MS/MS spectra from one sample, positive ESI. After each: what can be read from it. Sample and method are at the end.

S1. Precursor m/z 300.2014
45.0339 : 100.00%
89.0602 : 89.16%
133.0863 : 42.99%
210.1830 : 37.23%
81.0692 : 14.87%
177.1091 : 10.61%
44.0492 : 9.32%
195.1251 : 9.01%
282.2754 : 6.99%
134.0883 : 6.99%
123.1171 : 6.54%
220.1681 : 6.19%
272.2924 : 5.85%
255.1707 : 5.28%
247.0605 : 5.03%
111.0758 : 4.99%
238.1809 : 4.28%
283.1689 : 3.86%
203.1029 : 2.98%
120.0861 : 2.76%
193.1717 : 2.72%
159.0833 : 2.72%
Likely Hexaethylene glycol, OCCOCCOCCOCCOCCOCCO (C12H26O7, [M+NH4]+).
Structure candidates for C12H26O7 [M+NH4]+, most likely first: 0.87 Hexaethylene glycol, OCCOCCOCCOCCOCCOCCO | 0.13 not listed
Peak assignments: 45.0339 C2H5O+ | 81.0692 C6H9+ | 89.0602 C4H9O2+ (piece *CCOCCO) | 123.1171 C9H15+ | 133.0863 C6H13O3+ (piece *CCOCCOCCO)

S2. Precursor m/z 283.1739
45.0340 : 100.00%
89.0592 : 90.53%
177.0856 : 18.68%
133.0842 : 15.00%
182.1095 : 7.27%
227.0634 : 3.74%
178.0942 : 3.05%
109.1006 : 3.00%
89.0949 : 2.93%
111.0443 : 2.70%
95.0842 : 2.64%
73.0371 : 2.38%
[M+H]+ of C12H26O7; best candidate, uncertain: Hexaethylene glycol, OCCOCCOCCOCCOCCOCCO. Another ion of the same compound would help confirm this.
Peak assignments: 45.0340 C2H5O+ | 89.0592 C4H9O2+

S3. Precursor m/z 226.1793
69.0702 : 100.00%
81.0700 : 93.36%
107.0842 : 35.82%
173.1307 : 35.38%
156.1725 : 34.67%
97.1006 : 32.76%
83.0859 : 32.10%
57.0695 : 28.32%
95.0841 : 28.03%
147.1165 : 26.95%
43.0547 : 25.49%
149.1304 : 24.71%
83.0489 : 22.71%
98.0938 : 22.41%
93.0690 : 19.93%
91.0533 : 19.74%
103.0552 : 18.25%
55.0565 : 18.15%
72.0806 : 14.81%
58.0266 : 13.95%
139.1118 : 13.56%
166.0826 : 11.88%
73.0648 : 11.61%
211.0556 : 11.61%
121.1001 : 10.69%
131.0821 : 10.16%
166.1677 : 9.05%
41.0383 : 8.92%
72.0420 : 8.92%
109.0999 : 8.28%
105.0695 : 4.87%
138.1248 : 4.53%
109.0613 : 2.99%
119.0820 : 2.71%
Best ion formula, uncertain: C13H24NO2+.
Peak assignments: 41.0383 C3H5+ | 43.0547 C3H7+ | 57.0695 C4H9+ | 69.0702 C5H9+ | 72.0806 C4H10N+ | 73.0648 C4H9O+ | 81.0700 C6H9+ | 83.0489 C5H7O+ | 83.0859 C6H11+ | 91.0533 C7H7+ | 93.0690 C7H9+ | 97.1006 C7H13+ | 105.0695 C8H9+ | 121.1001 C9H13+ | 139.1118 C9H15O+ | 147.1165 C11H15+

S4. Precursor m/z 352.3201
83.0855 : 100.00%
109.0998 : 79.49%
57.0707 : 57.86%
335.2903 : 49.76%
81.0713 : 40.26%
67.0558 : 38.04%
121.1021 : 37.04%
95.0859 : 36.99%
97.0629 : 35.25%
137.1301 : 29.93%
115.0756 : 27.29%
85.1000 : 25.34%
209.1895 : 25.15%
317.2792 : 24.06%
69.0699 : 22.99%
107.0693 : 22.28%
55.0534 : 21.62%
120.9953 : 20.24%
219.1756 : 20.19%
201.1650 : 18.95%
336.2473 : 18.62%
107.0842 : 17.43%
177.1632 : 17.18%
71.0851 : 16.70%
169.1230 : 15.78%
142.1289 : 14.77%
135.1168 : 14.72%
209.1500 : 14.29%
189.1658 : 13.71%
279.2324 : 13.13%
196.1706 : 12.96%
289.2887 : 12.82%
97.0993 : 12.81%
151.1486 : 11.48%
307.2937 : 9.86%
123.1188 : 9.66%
The ion is C22H42NO2+.

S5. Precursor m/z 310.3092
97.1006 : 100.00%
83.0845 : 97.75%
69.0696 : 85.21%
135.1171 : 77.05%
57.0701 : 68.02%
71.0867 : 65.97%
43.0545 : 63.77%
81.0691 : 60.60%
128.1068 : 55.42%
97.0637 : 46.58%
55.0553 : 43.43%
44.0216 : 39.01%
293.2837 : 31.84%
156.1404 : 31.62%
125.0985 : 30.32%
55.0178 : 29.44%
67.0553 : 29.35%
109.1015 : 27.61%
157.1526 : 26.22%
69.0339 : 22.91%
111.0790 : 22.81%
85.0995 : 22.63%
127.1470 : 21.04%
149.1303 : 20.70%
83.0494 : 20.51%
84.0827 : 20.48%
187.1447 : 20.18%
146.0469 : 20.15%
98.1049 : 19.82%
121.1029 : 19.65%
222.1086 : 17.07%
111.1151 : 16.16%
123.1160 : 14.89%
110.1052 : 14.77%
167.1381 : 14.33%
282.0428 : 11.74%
A weak lead: FA 20:1 amide, C20H39NO, [M+H]+.
Peak assignments: 43.0545 C3H7+ | 55.0178 C3H3O+ | 57.0701 C4H9+ | 69.0339 C4H5O+ | 69.0696 C5H9+ | 81.0691 C6H9+ | 83.0494 C5H7O+ | 83.0845 C6H11+ | 97.0637 C6H9O+ | 97.1006 C7H13+ | 109.1015 C8H13+ | 123.1160 C9H15+ | 127.1470 C9H19+ | 128.1068 C7H14NO+ | 135.1171 C10H15+ | 293.2837 C20H37O+

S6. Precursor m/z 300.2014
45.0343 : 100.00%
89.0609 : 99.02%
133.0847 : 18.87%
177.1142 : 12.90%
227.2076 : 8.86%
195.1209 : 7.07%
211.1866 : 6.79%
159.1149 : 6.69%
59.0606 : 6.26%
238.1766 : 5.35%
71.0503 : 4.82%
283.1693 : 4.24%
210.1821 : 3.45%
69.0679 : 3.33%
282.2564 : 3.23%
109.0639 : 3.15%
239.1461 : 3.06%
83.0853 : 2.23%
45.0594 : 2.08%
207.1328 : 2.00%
Best ion formula, uncertain: C12H30NO7+. The call may need more than this one scan.

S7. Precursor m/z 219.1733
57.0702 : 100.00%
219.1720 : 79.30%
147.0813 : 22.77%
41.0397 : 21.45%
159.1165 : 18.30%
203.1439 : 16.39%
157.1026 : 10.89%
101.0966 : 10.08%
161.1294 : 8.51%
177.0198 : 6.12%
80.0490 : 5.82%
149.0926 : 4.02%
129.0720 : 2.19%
Candidate ion formulas, none certain: C15H23O+ (58% of fragment height). Assuming C15H23O+: main product ions: 203.1439 C14H19O+, 159.1165 C12H15+, 147.0813 C10H11O+, 101.0966 C6H13O+, 57.0702 C4H9+.

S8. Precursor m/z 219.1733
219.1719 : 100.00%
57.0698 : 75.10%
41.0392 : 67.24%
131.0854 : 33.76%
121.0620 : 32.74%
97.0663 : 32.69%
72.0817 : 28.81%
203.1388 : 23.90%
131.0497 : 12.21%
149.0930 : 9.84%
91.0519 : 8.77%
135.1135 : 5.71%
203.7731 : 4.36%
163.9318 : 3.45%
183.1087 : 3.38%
By mass alone: 131.0854 C10H11+, 57.0698 C4H9+, 41.0392 C3H5+.

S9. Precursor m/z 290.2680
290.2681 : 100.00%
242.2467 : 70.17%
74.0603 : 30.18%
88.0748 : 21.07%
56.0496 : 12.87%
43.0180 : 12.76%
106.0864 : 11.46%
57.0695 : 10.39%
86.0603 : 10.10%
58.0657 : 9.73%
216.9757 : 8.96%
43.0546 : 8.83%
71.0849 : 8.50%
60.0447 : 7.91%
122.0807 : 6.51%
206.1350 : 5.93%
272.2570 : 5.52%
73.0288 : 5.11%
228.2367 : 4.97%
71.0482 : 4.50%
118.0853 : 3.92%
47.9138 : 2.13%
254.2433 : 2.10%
C16H36NO3+; most likely C16H35NO3 as [M+H]+. No structure assigned.
Structure candidates for C16H35NO3 [M+H]+, most likely first: 0.49 N,N-bis(2-hydroxyethyl)dodecan-1-amine oxide, CCCCCCCCCCCC[N+]([O-])(CCO)CCO | 0.51 not listed
Peak assignments: 43.0180 C2H3O+ | 43.0546 C3H7+ | 56.0496 C3H6N+ | 57.0695 C4H9+ | 58.0657 C3H8N+ | 60.0447 C2H6NO+ | 71.0482 C4H7O+ | 71.0849 C5H11+ | 73.0288 C3H5O2+ | 74.0603 C3H8NO+ | 86.0603 C4H8NO+ | 88.0748 C4H10NO+ | 106.0864 C4H12NO2+ | 118.0853 C5H12NO2+ | 122.0807 C4H12NO3+ | 242.2467 C15H32NO+ | 272.2570 C16H34NO2+ | 290.2681 C16H36NO3+ precursor

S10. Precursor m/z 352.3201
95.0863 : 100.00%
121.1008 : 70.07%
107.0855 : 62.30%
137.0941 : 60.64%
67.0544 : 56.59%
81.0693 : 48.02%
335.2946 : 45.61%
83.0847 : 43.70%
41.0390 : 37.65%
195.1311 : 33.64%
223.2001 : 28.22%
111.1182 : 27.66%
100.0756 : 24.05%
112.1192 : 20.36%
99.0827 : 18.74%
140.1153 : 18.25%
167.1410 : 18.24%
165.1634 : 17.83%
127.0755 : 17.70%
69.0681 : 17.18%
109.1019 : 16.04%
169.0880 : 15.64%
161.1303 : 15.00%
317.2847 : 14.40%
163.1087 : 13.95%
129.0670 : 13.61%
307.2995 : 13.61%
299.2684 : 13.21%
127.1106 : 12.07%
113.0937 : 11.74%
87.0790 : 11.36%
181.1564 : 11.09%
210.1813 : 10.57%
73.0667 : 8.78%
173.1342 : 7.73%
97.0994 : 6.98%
Best ion formula, uncertain: C22H42NO2+.
Peak assignments: 41.0390 C3H5+ | 67.0544 C5H7+ | 81.0693 C6H9+ | 83.0847 C6H11+ | 95.0863 C7H11+ | 100.0756 C5H10NO+ | 107.0855 C8H11+ | 109.1019 C8H13+ | 121.1008 C9H13+ | 127.0755 C7H11O2+ | 127.1106 C8H15O+ | 165.1634 C12H21+ | 307.2995 C21H39O+ | 317.2847 C22H37O+ | 335.2946 C22H39O2+

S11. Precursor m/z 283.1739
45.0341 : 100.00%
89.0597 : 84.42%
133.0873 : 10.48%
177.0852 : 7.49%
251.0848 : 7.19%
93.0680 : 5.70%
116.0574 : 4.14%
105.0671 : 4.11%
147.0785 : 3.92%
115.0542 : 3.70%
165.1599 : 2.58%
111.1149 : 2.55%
Candidate ion formulas, none certain: C12H27O7+ (49% of fragment height). If right, neutral C12H26O7, [M+H]+. Assuming C12H27O7+: main product ions: 89.0597 C4H9O2+, 45.0341 C2H5O+.

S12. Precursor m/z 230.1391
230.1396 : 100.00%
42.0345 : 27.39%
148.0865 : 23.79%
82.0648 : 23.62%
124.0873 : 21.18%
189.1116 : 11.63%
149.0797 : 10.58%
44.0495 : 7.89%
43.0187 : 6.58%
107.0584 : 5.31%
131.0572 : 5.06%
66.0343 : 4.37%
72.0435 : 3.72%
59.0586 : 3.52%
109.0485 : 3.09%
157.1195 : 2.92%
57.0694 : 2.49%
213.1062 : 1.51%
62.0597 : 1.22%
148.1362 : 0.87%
Best ion formula, uncertain: C12H16N5+.
Peak assignments: 42.0345 C2H4N+ | 44.0495 C2H6N+ | 57.0694 C4H9+ | 66.0343 C4H4N+ | 82.0648 C5H8N+ | 124.0873 C6H10N3+ | 148.0865 C8H10N3+ | 230.1396 C12H16N5+ precursor

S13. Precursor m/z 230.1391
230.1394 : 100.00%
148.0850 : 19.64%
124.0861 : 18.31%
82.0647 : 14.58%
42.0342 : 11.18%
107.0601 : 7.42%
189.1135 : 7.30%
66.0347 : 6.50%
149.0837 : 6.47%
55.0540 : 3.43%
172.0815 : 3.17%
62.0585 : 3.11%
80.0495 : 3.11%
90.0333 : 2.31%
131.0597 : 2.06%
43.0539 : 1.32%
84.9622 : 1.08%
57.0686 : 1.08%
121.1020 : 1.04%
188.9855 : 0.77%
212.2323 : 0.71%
The ion is C12H16N5+.
Peak assignments: 42.0342 C2H4N+ | 43.0539 C3H7+ | 55.0540 C4H7+ | 66.0347 C4H4N+ | 80.0495 C5H6N+ | 82.0647 C5H8N+ | 90.0333 C6H4N+ | 107.0601 C6H7N2+ | 121.1020 C9H13+ | 124.0861 C6H10N3+ | 131.0597 C8H7N2+ | 189.1135 C10H13N4+ | 230.1394 C12H16N5+ precursor

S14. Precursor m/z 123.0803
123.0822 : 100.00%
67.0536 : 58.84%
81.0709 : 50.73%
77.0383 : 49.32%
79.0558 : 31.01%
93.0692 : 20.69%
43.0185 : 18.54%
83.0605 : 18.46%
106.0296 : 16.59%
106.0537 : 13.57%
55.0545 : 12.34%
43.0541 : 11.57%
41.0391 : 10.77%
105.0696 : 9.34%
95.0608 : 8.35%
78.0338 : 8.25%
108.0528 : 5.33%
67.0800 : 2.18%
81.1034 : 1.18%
Losses from the precursor: NH3 to 106.0537, CH2O to 93.0692, C2H2O to 81.0709, C2H6O to 77.0383. By mass alone: 105.0696 C8H9+, 95.0608 C5H7N2+, 93.0692 C7H9+, 83.0605 C4H7N2+, 78.0338 C5H4N+, 77.0383 C6H5+, 67.0536 C5H7+, 55.0545 C4H7+, 43.0541 C3H7+, 43.0185 C2H3O+, 41.0391 C3H5+.

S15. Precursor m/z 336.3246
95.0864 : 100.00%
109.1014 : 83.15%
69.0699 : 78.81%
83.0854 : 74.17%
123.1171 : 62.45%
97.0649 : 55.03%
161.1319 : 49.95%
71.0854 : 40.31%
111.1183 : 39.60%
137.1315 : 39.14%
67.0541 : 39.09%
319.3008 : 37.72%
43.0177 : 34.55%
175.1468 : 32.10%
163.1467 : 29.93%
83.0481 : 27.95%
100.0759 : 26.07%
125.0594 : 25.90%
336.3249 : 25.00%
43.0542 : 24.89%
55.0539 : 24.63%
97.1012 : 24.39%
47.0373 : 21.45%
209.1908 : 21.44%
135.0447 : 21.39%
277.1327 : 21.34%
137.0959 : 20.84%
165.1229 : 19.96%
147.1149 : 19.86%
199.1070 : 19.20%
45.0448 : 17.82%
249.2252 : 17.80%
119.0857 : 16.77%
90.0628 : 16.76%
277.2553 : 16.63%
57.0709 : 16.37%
A weak lead: FA 22:2 amide, C22H41NO, [M+H]+. A better scan would help confirm this.
Peak assignments: 43.0177 C2H3O+ | 43.0542 C3H7+ | 55.0539 C4H7+ | 67.0541 C5H7+ | 69.0699 C5H9+ | 71.0854 C5H11+ | 83.0481 C5H7O+ | 83.0854 C6H11+ | 95.0864 C7H11+ | 97.0649 C6H9O+ | 97.1012 C7H13+ | 100.0759 C5H10NO+ | 109.1014 C8H13+ | 119.0857 C9H11+ | 123.1171 C9H15+ | 137.0959 C9H13O+ | 137.1315 C10H17+ | 161.1319 C12H17+ | 175.1468 C13H19+ | 209.1908 C14H25O+ | 319.3008 C22H39O+ | 336.3249 C22H42NO+ precursor

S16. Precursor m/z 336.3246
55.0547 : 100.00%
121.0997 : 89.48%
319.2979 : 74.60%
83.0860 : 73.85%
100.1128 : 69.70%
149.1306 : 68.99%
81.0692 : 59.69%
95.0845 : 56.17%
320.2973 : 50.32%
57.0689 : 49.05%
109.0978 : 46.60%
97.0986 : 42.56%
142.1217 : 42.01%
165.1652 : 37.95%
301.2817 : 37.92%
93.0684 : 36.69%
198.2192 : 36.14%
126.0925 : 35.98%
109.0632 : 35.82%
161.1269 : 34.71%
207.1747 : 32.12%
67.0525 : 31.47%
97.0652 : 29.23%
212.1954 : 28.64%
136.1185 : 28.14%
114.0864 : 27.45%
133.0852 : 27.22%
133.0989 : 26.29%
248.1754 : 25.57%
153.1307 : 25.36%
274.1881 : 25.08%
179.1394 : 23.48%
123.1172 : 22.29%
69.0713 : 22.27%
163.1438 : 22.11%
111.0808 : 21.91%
A weak lead: FA 22:2 amide, C22H41NO, [M+H]+.

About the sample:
Species: Homo sapiens
Instrument: 6545 Q-TOF LC/MS
Project: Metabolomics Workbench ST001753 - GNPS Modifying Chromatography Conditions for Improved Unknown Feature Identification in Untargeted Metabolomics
